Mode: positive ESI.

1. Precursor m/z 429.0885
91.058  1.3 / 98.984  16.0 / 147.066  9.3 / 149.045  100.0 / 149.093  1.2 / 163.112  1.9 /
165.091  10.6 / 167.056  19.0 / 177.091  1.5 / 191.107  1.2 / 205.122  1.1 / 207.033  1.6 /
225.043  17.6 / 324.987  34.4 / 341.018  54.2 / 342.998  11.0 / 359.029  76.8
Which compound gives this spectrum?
Reads as siloxane background ion. RT = 52.4 min

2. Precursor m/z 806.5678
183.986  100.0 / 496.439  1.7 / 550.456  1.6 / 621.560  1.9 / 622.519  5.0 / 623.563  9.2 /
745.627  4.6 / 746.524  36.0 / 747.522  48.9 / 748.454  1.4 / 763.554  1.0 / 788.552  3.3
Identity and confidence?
Tentative composition C46H81NO8P+. This scan alone may not settle the call. RT = 52.8 min

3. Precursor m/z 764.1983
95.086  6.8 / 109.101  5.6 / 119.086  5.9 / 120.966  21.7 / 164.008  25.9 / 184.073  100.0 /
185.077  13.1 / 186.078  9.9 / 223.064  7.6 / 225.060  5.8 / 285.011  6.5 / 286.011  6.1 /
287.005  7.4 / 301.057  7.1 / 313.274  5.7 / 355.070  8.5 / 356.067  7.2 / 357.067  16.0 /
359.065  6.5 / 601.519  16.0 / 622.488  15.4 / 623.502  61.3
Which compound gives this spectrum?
Fragments with one fitting formula: 119.086 C9H11+, 109.101 C8H13+, 95.086 C7H11+. RT = 53.0 min

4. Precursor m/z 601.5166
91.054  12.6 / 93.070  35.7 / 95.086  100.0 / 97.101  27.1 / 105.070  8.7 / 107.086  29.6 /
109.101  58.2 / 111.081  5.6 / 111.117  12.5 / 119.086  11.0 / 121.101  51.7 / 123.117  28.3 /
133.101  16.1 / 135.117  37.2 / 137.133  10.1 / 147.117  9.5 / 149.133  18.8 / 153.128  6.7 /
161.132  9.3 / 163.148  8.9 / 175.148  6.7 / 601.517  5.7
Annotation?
Ion C39H69O4+, likely [M+H-H2O]+ of C39H70O5; structure open. RT = 53.2 min.
Peaks: 91.054: C7H7+ | 93.070: C7H9+ | 95.086: C7H11+ | 97.101: C7H13+ | 105.070: C8H9+ | 107.086: C8H11+ | 109.101: C8H13+ | 111.081: C7H11O+ | 111.117: C8H15+ | 119.086: C9H11+ | 121.101: C9H13+ | 123.117: C9H15+ | 133.101: C10H13+ | 135.117: C10H15+ | 137.133: C10H17+ | 147.117: C11H15+ | 149.133: C11H17+ | 153.128: C10H17O+ | 161.132: C12H17+ | 163.148: C12H19+ | 175.148: C13H19+ | 601.517: C39H69O4+ precursor

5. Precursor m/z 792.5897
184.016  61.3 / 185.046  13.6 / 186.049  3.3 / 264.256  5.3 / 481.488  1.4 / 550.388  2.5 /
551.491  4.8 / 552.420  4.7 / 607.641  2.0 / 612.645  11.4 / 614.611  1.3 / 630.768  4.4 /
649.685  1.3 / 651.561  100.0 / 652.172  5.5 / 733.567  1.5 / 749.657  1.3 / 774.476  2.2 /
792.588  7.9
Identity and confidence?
Tentative composition C46H83NO7P+. RT = 53.2 min.
Peaks: 184.016: C7H7NO3P+ | 552.420: C32H59NO4P+ | 612.645: C43H82N+ (loss of C3HO7P) | 792.588: C46H83NO7P+ precursor

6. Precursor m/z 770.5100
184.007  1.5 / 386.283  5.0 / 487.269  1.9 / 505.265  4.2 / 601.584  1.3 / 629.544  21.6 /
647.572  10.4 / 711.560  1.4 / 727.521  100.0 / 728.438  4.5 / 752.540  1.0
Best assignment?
Tentative composition C45H73NO7P+. Much of the strong signal is not assigned to this ion. RT = 53.4 min

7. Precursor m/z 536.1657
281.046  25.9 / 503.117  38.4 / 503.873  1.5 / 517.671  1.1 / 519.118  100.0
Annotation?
Reads as siloxane background ion. This scan alone may not settle the call. RT = 53.8 min

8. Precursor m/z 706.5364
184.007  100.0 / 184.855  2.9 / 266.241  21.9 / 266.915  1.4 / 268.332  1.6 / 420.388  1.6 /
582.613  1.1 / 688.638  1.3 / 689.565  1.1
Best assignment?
Tentative composition C38H77NO8P+. This scan alone may not settle the call. RT = 54.7 min

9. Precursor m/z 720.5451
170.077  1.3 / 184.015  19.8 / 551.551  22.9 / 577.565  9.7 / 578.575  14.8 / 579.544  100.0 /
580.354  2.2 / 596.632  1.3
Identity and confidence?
Tentative composition C39H77NO8P+. The selected precursor is its M+2 isotope peak. RT = 55.2 min

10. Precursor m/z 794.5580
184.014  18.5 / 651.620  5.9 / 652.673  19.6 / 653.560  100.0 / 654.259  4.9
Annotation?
Tentative composition C45H79NO8P+. The selected precursor is its M+2 isotope peak. RT = 55.3 min

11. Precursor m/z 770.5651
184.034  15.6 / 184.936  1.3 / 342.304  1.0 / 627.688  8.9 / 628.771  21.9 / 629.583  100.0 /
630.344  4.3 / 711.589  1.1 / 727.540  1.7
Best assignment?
A weak lead: PC 33:0, C41H82NO8P, [M+Na]+. RT = 55.7 min.
Peaks: 629.583: C40H78NaO3+ (loss of CH4NO5P)

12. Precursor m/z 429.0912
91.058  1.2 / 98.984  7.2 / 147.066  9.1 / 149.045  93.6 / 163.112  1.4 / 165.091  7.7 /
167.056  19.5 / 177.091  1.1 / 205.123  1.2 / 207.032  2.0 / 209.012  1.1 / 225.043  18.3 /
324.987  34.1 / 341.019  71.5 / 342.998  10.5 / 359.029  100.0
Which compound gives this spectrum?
Reads as siloxane background ion. RT = 55.8 min

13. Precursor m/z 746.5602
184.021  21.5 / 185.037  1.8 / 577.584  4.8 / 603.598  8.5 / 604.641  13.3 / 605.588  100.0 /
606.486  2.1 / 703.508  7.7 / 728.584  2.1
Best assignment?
Candidate ion formulas, none certain: C41H82NO6P2+ (83% of fragment height). RT = 56.2 min

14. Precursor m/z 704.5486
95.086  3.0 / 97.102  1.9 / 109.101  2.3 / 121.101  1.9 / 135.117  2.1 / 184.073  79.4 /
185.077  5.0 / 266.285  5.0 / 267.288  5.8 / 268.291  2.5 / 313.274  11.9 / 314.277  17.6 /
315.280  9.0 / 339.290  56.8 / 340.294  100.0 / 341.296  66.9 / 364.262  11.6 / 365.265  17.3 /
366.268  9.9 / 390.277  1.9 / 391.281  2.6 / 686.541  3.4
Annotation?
Tentative composition C39H77NO7P+. The selected precursor is its M+2 isotope peak. RT = 57.0 min

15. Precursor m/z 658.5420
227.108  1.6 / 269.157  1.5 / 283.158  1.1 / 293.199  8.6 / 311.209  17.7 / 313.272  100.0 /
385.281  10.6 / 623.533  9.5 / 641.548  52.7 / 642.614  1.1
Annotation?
Tentative composition C41H72NO5+. RT = 57.1 min

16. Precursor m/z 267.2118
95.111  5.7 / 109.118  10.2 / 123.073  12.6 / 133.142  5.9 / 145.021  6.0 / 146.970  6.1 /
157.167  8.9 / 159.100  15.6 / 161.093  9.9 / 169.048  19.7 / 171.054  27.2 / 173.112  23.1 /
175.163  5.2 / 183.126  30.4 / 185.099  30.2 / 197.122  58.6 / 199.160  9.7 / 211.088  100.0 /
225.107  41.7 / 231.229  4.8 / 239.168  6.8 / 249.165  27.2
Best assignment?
The ion is C20H27+. This scan alone may not settle the call. Much of the strong signal is not assigned to this ion. RT = 58.0 min

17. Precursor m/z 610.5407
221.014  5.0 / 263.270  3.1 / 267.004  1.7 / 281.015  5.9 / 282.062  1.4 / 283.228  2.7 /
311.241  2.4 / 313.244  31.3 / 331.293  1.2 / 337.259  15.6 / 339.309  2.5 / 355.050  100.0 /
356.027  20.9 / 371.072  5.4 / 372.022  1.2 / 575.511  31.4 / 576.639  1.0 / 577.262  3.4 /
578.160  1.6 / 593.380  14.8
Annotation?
Tentative composition C37H72NO5+. Much of the strong signal is not assigned to this ion. RT = 58.4 min

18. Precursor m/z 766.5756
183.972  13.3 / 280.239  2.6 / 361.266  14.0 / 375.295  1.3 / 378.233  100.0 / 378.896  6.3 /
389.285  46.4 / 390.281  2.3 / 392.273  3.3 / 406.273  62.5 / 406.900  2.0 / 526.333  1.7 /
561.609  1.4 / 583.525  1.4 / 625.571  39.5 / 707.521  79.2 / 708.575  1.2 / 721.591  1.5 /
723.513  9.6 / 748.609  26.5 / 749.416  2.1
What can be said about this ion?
The ion is C44H81NO7P+. This scan alone may not settle the call. RT = 58.6 min.
Peaks: 389.285: C28H37O+ | 625.571: C39H78O3P+ (loss of C5H3NO4)

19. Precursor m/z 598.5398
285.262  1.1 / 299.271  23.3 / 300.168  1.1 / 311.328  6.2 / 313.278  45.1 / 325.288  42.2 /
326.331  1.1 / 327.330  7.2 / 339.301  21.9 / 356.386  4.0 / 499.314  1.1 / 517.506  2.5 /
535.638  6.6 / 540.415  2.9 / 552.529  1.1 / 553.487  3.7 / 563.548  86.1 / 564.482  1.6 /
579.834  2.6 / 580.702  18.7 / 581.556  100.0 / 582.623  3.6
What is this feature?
Tentative composition C36H72NO5+. RT = 58.7 min

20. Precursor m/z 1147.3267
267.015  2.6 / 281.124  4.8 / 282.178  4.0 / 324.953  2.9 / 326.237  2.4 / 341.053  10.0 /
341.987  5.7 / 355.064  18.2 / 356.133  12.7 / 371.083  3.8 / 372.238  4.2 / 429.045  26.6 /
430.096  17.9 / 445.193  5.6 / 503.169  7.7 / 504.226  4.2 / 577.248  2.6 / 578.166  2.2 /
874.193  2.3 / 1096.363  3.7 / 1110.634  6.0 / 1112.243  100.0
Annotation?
Tentative composition C54H60NaO26+. Much of the strong signal is not assigned to this ion. RT = 58.9 min

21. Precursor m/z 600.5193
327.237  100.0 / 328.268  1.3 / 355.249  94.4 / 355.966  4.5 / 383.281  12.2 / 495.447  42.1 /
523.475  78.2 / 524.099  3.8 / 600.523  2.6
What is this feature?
The ion is C35H70NO6+. This scan alone may not settle the call. RT = 59.2 min

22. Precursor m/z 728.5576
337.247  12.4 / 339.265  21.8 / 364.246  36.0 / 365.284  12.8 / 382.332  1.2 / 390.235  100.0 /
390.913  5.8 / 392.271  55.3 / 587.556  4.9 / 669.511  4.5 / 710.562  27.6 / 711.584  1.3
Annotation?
Ion C41H79NO7P+, likely [M+H]+ of C41H78NO7P; structure open. This scan alone may not settle the call. RT = 59.2 min.
Peaks: 339.265: C17H40O4P+

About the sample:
Sample origin: Mus musculus
Acquired on: LTQ Orbitrap Velos Pro
Material: lung
Method: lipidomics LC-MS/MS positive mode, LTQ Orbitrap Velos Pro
Time: 1 days
Project: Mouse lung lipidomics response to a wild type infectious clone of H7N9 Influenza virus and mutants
